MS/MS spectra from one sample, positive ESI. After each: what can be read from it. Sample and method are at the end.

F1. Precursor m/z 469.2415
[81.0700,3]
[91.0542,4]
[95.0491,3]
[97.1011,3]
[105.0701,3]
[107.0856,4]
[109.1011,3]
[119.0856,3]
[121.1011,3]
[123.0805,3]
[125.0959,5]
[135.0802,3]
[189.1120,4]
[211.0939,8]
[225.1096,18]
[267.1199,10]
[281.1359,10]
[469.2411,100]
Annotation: Best ion formula, uncertain: C22H38NaO9+. tR 9.2 min.
Annotated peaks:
  m/z 469.2411 C22H38NaO9+ precursor
  m/z 281.1359 C13H22NaO5+
  m/z 267.1199 C12H20NaO5+
  m/z 225.1096 C10H18NaO4+
  m/z 211.0939 C9H16NaO4+
  m/z 189.1120 C9H17O4+
  m/z 135.0802 C9H11O+
  m/z 125.0959 C8H13O+
  m/z 123.0805 C8H11O+
  m/z 121.1011 C9H13+
  m/z 119.0856 C9H11+
  m/z 109.1011 C8H13+
  m/z 107.0856 C8H11+
  m/z 105.0701 C8H9+
  m/z 97.1011 C7H13+
  m/z 95.0491 C6H7O+
  m/z 91.0542 C7H7+
  m/z 81.0700 C6H9+

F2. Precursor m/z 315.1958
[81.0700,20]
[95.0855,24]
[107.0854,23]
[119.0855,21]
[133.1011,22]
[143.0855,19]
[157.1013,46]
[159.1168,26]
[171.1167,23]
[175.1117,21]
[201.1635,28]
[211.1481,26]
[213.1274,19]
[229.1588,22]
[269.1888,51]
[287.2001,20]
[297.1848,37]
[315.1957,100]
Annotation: Composition C20H27O3+; not identified further. (p = 1.00). tR 9.4 min.
Annotated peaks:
  m/z 315.1957 C20H27O3+ precursor
  m/z 297.1848 C20H25O2+ (loss of H2O)
  m/z 287.2001 C19H27O2+ (loss of CO)
  m/z 229.1588 C16H21O+ (loss of C4H6O2)
  m/z 213.1274 C15H17O+
  m/z 211.1481 C16H19+
  m/z 201.1635 C15H21+
  m/z 175.1117 C12H15O+
  m/z 171.1167 C13H15+
  m/z 159.1168 C12H15+
  m/z 157.1013 C12H13+
  m/z 143.0855 C11H11+
  m/z 133.1011 C10H13+
  m/z 119.0855 C9H11+
  m/z 107.0854 C8H11+
  m/z 95.0855 C7H11+
  m/z 81.0700 C6H9+

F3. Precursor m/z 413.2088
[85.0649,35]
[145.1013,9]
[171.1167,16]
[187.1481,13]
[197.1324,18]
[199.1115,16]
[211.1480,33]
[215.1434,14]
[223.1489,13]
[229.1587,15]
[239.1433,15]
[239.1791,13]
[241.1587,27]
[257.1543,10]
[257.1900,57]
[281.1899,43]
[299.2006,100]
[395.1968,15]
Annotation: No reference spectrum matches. Formula candidates: C21H34O6P+, score 0.72; C23H29N2O5+, score 0.21. Top candidate: [M+H]+ of C21H33O6P. Assuming C21H34O6P+: fragments: 395.1968 C21H32O5P+, 299.2006 C20H27O2+, 281.1899 C20H25O+, 257.1900 C18H25O+, 257.1543 C17H21O2+, 241.1587 C17H21O+, 239.1791 C18H23+, 229.1587 C16H21O+, 223.1489 C17H19+, 215.1434 C15H19O+, 211.1480 C16H19+, 199.1115 C14H15O+, 197.1324 C15H17+, 187.1481 C14H19+, 171.1167 C13H15+, 145.1013 C11H13+, 85.0649 C5H9O+. Losses from the precursor: H2O to 395.1968. tR 9.4 min.

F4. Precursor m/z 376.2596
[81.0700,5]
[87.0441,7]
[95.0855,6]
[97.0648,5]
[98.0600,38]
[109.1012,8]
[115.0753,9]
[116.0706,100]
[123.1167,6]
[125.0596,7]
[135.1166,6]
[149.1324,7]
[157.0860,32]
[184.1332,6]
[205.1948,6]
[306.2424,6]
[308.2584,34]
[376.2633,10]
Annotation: Best ion formula, uncertain: C21H34N3O3+. (p = 0.72). tR 9.5 min.
Annotated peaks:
  m/z 376.2633 C21H34N3O3+ precursor
  m/z 308.2584 C19H34NO2+ (loss of C2N2O)
  m/z 306.2424 C19H32NO2+ (loss of C2H2N2O)
  m/z 205.1948 C15H25+
  m/z 184.1332 C10H18NO2+
  m/z 157.0860 C8H13O3+
  m/z 149.1324 C11H17+
  m/z 135.1166 C10H15+
  m/z 125.0596 C7H9O2+
  m/z 123.1167 C9H15+
  m/z 116.0706 C5H10NO2+
  m/z 115.0753 C6H11O2+
  m/z 109.1012 C8H13+
  m/z 98.0600 C5H8NO+
  m/z 97.0648 C6H9O+
  m/z 95.0855 C7H11+
  m/z 87.0441 C4H7O2+
  m/z 81.0700 C6H9+

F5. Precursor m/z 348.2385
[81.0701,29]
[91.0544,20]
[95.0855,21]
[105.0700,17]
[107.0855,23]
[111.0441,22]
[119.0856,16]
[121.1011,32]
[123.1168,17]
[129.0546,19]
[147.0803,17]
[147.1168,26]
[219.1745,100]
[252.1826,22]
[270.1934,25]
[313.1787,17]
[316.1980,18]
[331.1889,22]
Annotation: Ion C17H34NO6+, likely [M+NH4]+ of C17H30O6; structure open. Likely class: Fatty Acyls. A better scan would help confirm this. (p = 0.91). tR 9.7 min.
Annotated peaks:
  m/z 219.1745 C15H23O+
  m/z 147.1168 C11H15+
  m/z 147.0803 C10H11O+
  m/z 129.0546 C6H9O3+
  m/z 123.1168 C9H15+
  m/z 121.1011 C9H13+
  m/z 119.0856 C9H11+
  m/z 111.0441 C6H7O2+
  m/z 107.0855 C8H11+
  m/z 105.0700 C8H9+
  m/z 95.0855 C7H11+
  m/z 91.0544 C7H7+
  m/z 81.0701 C6H9+

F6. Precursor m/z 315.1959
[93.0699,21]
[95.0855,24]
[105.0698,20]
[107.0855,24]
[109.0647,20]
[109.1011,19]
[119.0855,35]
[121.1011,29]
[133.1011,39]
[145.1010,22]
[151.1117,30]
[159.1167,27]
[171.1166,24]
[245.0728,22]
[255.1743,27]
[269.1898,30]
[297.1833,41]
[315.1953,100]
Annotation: Composition C20H27O3+; not identified further. (p = 1.00). tR 9.8 min.
Annotated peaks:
  m/z 315.1953 C20H27O3+ precursor
  m/z 269.1898 C19H25O+ (loss of CH2O2)
  m/z 255.1743 C18H23O+ (loss of C2H4O2)
  m/z 171.1166 C13H15+
  m/z 159.1167 C12H15+
  m/z 151.1117 C10H15O+
  m/z 145.1010 C11H13+
  m/z 133.1011 C10H13+
  m/z 121.1011 C9H13+
  m/z 119.0855 C9H11+
  m/z 109.1011 C8H13+
  m/z 109.0647 C7H9O+
  m/z 107.0855 C8H11+
  m/z 105.0698 C8H9+
  m/z 95.0855 C7H11+
  m/z 93.0699 C7H9+

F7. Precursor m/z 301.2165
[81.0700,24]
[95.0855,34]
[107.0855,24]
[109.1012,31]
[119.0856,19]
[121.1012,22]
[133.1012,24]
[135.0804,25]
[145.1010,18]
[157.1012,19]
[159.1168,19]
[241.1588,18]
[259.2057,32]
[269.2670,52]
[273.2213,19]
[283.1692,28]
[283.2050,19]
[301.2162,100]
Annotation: Composition C20H29O2+; not identified further. (p = 1.00). tR 9.9 min.
Annotated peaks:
  m/z 301.2162 C20H29O2+ precursor
  m/z 283.2050 C20H27O+ (loss of H2O)
  m/z 273.2213 C19H29O+ (loss of CO)
  m/z 259.2057 C18H27O+ (loss of C2H2O)
  m/z 241.1588 C17H21O+ (loss of C3H8O)
  m/z 159.1168 C12H15+
  m/z 157.1012 C12H13+
  m/z 145.1010 C11H13+
  m/z 135.0804 C9H11O+
  m/z 133.1012 C10H13+
  m/z 121.1012 C9H13+
  m/z 119.0856 C9H11+
  m/z 109.1012 C8H13+
  m/z 107.0855 C8H11+
  m/z 95.0855 C7H11+
  m/z 81.0700 C6H9+

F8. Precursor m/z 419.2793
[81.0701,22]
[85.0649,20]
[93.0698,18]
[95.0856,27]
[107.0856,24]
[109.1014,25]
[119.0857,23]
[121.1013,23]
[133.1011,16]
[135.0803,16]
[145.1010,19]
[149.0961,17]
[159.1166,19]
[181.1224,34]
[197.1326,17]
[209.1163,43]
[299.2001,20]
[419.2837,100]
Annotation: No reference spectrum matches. No formula scored well. Fragments with one fitting formula: 159.1166 C12H15+, 149.0961 C10H13O+, 145.1010 C11H13+, 135.0803 C9H11O+, 133.1011 C10H13+, 121.1013 C9H13+, 119.0857 C9H11+, 109.1014 C8H13+, 107.0856 C8H11+, 95.0856 C7H11+, 93.0698 C7H9+, 85.0649 C5H9O+, 81.0701 C6H9+. tR 10.1 min.

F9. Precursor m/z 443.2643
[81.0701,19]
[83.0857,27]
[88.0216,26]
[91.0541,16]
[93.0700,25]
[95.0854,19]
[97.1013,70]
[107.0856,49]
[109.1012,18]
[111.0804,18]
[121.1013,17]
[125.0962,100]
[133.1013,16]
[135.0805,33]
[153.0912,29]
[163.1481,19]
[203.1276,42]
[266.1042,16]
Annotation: Ion C23H39O8+, likely [M+H]+ of C23H38O8; structure open. (p = 0.82). tR 10.1 min.
Annotated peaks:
  m/z 203.1276 C10H19O4+
  m/z 163.1481 C12H19+
  m/z 153.0912 C9H13O2+
  m/z 135.0805 C9H11O+
  m/z 133.1013 C10H13+
  m/z 125.0962 C8H13O+
  m/z 121.1013 C9H13+
  m/z 111.0804 C7H11O+
  m/z 109.1012 C8H13+
  m/z 107.0856 C8H11+
  m/z 97.1013 C7H13+
  m/z 95.0854 C7H11+
  m/z 93.0700 C7H9+
  m/z 91.0541 C7H7+
  m/z 83.0857 C6H11+
  m/z 81.0701 C6H9+

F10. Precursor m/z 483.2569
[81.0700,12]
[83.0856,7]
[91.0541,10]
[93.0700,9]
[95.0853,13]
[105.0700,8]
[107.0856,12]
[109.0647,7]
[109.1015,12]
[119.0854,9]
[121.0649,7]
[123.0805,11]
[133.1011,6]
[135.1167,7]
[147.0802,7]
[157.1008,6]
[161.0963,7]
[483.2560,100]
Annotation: Ion C23H40NaO9+, likely [M+Na]+ of C23H40O9; structure open. A better scan would help confirm this. (p = 0.87). tR 10.1 min.
Annotated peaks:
  m/z 483.2560 C23H40NaO9+ precursor
  m/z 161.0963 C11H13O+
  m/z 157.1008 C12H13+
  m/z 147.0802 C10H11O+
  m/z 135.1167 C10H15+
  m/z 133.1011 C10H13+
  m/z 123.0805 C8H11O+
  m/z 121.0649 C8H9O+
  m/z 119.0854 C9H11+
  m/z 109.1015 C8H13+
  m/z 109.0647 C7H9O+
  m/z 107.0856 C8H11+
  m/z 105.0700 C8H9+
  m/z 95.0853 C7H11+
  m/z 93.0700 C7H9+
  m/z 91.0541 C7H7+
  m/z 83.0856 C6H11+
  m/z 81.0700 C6H9+

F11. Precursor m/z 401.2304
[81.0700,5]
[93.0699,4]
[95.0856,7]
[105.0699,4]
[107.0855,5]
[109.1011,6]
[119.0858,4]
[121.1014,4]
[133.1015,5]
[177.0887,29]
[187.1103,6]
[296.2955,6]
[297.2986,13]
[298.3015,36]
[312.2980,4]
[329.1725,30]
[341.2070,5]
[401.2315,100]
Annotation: Best ion formula, uncertain: C22H34NaO5+. (p = 0.81). tR 10.2 min.
Chance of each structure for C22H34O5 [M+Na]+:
  1,9-dideoxyforskolin, C=CC1(C)CC(=O)C2C3(C)CCCC(C)(C)C3C(O)C(OC(C)=O)C2(C)O1: 10%
  other: 90%
Annotated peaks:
  m/z 401.2315 C22H34NaO5+ precursor
  m/z 329.1725 C18H26NaO4+ (loss of C4H8O)
  m/z 187.1103 C11H16NaO+
  m/z 177.0887 C9H14NaO2+
  m/z 133.1015 C10H13+
  m/z 121.1014 C9H13+
  m/z 119.0858 C9H11+
  m/z 109.1011 C8H13+
  m/z 107.0855 C8H11+
  m/z 105.0699 C8H9+
  m/z 95.0856 C7H11+
  m/z 93.0699 C7H9+
  m/z 81.0700 C6H9+

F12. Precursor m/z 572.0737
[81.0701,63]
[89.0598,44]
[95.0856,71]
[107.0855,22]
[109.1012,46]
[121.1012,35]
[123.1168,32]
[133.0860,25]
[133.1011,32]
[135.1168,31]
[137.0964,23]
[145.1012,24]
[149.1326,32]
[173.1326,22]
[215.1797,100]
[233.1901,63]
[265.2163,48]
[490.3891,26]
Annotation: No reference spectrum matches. No formula scored well. Fragments with one fitting formula: 173.1326 C13H17+, 149.1326 C11H17+, 145.1012 C11H13+, 137.0964 C9H13O+, 135.1168 C10H15+, 133.1011 C10H13+, 133.0860 C6H13O3+, 123.1168 C9H15+, 121.1012 C9H13+, 109.1012 C8H13+, 107.0855 C8H11+, 95.0856 C7H11+, 89.0598 C4H9O2+, 81.0701 C6H9+. tR 10.3 min.

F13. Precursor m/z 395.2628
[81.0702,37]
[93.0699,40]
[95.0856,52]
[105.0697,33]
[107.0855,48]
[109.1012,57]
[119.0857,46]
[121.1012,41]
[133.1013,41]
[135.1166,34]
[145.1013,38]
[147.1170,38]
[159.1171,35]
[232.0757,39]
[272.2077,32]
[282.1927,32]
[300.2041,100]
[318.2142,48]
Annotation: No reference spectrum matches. No formula scored well. Fragments with one fitting formula: 159.1171 C12H15+, 147.1170 C11H15+, 145.1013 C11H13+, 135.1166 C10H15+, 133.1013 C10H13+, 121.1012 C9H13+, 119.0857 C9H11+, 109.1012 C8H13+, 107.0855 C8H11+, 105.0697 C8H9+, 95.0856 C7H11+, 93.0699 C7H9+, 81.0702 C6H9+. tR 10.3 min.

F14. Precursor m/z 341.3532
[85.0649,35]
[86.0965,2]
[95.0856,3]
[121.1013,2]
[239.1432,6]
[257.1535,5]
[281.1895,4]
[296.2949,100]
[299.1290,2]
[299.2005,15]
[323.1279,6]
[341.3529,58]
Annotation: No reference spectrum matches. Formula candidates: C21H45N2O+, score 0.28. Losses from the precursor: C2H7N to 296.2949. Fragments with one fitting formula: 85.0649 C5H9O+. tR 10.4 min.

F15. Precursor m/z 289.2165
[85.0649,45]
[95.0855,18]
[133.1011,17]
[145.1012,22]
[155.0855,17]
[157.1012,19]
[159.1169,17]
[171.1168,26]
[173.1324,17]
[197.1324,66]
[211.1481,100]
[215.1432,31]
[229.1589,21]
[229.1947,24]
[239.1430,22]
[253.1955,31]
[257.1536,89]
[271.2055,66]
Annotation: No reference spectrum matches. No formula scored well. Losses from the precursor: H2O to 271.2055, 2 H2O to 253.1955, C2H4O2 to 229.1947. Fragments with one fitting formula: 173.1324 C13H17+, 171.1168 C13H15+, 159.1169 C12H15+, 157.1012 C12H13+, 145.1012 C11H13+, 133.1011 C10H13+, 95.0855 C7H11+, 85.0649 C5H9O+. tR 10.5 min.

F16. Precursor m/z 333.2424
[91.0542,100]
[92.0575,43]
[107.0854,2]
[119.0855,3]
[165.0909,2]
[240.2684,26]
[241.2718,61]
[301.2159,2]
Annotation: Composition C21H33O3+; not identified further. A better scan would help confirm this. tR 10.6 min.

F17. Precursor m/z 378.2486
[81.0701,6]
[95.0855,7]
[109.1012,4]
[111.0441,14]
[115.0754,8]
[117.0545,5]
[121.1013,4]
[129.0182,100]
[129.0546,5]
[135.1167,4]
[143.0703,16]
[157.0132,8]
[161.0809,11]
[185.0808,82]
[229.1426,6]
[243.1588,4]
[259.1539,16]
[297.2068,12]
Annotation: [M+NH4]+ of C18H32O7; best candidate, uncertain: Tributyl citrate, CCCCOC(=O)CC(O)(CC(=O)OCCCC)C(=O)OCCCC. (p = 0.59). tR 10.6 min.
Chance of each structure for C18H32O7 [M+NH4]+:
  Tributyl citrate, CCCCOC(=O)CC(O)(CC(=O)OCCCC)C(=O)OCCCC: 59%
  tris(2-methylpropyl) 2-hydroxypropane-1,2,3-tricarboxylate, CC(C)COC(=O)CC(O)(CC(=O)OCC(C)C)C(=O)OCC(C)C: 10%
  CCCCOC(=O)CC(O)(CC(=O)OCC(C)C)C(=O)OCC(C)C: 4%
  other: 27%
Annotated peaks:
  m/z 297.2068 C17H29O4+ (loss of CH7NO3)
  m/z 259.1539 C13H23O5+
  m/z 243.1588 C13H23O4+
  m/z 229.1426 C12H21O4+
  m/z 185.0808 C9H13O4+
  m/z 161.0809 C7H13O4+
  m/z 157.0132 C6H5O5+
  m/z 143.0703 C7H11O3+
  m/z 129.0546 C6H9O3+
  m/z 129.0182 C5H5O4+
  m/z 117.0545 C5H9O3+
  m/z 115.0754 C6H11O2+
  m/z 111.0441 C6H7O2+
  m/z 109.1012 C8H13+
  m/z 95.0855 C7H11+
  m/z 81.0701 C6H9+

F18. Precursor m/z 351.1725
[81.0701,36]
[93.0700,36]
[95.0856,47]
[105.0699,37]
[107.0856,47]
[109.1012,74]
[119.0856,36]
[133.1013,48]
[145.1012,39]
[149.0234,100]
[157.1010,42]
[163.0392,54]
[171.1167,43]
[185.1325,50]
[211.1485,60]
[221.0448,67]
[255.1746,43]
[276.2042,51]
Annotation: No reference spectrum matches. No formula scored well. Fragments with one fitting formula: 171.1167 C13H15+, 157.1010 C12H13+, 145.1012 C11H13+, 133.1013 C10H13+, 119.0856 C9H11+, 109.1012 C8H13+, 107.0856 C8H11+, 105.0699 C8H9+, 95.0856 C7H11+, 93.0700 C7H9+, 81.0701 C6H9+. tR 10.7 min.

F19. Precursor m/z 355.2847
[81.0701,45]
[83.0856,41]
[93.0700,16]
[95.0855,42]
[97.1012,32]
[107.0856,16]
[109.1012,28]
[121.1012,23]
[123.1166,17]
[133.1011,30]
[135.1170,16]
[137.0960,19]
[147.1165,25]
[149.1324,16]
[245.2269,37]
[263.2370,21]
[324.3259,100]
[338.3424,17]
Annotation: Composition C21H39O4+; not identified further. (p = 0.99). tR 11.3 min.
Annotated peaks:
  m/z 263.2370 C18H31O+ (loss of C3H8O3)
  m/z 245.2269 C18H29+
  m/z 149.1324 C11H17+
  m/z 147.1165 C11H15+
  m/z 137.0960 C9H13O+
  m/z 135.1170 C10H15+
  m/z 133.1011 C10H13+
  m/z 123.1166 C9H15+
  m/z 121.1012 C9H13+
  m/z 109.1012 C8H13+
  m/z 107.0856 C8H11+
  m/z 97.1012 C7H13+
  m/z 95.0855 C7H11+
  m/z 93.0700 C7H9+
  m/z 83.0856 C6H11+
  m/z 81.0701 C6H9+

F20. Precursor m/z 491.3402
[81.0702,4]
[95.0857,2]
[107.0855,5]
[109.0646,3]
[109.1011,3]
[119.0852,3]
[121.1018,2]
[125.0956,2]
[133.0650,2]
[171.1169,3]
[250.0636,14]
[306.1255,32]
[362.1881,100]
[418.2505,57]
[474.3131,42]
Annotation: Best ion formula, uncertain: C28H48N2O3P+. This ion alone may not settle the call. (p = 0.71). tR 11.3 min.
Annotated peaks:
  m/z 474.3131 C28H45NO3P+ (loss of NH3)
  m/z 418.2505 C24H37NO3P+ (loss of C4H11N)
  m/z 362.1881 C20H29NO3P+
  m/z 306.1255 C16H21NO3P+
  m/z 250.0636 C12H13NO3P+
  m/z 107.0855 C8H11+

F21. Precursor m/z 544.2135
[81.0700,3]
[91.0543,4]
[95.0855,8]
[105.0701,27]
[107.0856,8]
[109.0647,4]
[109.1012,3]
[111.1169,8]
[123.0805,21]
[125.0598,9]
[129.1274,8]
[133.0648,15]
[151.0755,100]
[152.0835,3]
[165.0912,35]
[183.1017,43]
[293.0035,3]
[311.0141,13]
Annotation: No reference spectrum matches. Formula candidates: C23H34N3O12+, score 0.19. Fragments with one fitting formula: 165.0912 C10H13O2+, 151.0755 C9H11O2+, 129.1274 C8H17O+, 125.0598 C7H9O2+, 123.0805 C8H11O+, 111.1169 C8H15+, 107.0856 C8H11+, 105.0701 C8H9+, 95.0855 C7H11+. tR 11.4 min.

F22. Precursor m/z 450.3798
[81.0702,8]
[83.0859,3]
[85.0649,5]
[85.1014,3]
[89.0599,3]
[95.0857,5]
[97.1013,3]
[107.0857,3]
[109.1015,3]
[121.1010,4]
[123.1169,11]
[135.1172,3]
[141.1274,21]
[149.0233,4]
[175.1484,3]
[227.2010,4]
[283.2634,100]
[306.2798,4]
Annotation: Best ion formula, uncertain: C24H52NO6+. A better scan would help confirm this. Some main peaks are unassigned, so the spectrum may be mixed. tR 11.5 min.

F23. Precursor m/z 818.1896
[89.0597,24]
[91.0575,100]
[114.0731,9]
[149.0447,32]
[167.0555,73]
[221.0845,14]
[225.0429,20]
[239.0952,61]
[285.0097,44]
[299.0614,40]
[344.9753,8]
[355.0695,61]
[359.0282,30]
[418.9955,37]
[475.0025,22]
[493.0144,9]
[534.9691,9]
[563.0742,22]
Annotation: Reads as siloxane background ion. (p = 0.95). tR 11.5 min.

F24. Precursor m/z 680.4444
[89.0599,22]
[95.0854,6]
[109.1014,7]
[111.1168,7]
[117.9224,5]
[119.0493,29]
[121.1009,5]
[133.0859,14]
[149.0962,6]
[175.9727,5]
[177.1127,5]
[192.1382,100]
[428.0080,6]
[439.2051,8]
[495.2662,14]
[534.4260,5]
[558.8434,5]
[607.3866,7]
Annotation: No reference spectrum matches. No formula scored well. Fragments with one fitting formula: 149.0962 C10H13O+, 133.0859 C6H13O3+, 121.1009 C9H13+, 111.1168 C8H15+, 109.1014 C8H13+, 95.0854 C7H11+, 89.0599 C4H9O2+. tR 12.0 min.

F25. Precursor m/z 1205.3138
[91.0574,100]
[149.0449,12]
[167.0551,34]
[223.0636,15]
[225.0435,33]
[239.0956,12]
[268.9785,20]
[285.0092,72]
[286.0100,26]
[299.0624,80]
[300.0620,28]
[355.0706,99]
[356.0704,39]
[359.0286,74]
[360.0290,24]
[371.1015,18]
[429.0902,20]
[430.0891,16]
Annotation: Reads as siloxane background ion. (p = 0.95). tR 12.1 min.

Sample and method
Source given for the study: environmental samples
MS platform: Q Exactive
Preparation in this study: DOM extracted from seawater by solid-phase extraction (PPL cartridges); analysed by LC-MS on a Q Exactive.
This injection: extract: solid-phase extraction (PPL); setting: coral reef; method: Q Exactive LC-MS; material: coral reef seawater dissolved organic matter
Title: DOM - Curacao Coral Reef
